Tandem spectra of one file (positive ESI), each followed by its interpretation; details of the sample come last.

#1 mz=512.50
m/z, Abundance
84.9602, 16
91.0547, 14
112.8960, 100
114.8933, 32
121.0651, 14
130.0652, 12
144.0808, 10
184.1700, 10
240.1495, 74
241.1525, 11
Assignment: Likely inorganic or metal-containing ion. A better scan would help confirm this. tR 306 s.

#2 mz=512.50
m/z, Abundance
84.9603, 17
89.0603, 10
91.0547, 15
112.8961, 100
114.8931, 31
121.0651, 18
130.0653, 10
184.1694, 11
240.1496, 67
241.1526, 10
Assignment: Likely inorganic or metal-containing ion. A better scan would help confirm this. tR 306 s.

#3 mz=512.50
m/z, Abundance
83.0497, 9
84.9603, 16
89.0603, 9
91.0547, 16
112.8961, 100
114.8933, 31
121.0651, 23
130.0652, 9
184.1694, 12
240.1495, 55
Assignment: Likely inorganic or metal-containing ion. A better scan would help confirm this. tR 307 s.

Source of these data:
Species named by the depositors: Water
Method: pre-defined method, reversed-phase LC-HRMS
Material: river water passive sampler extract
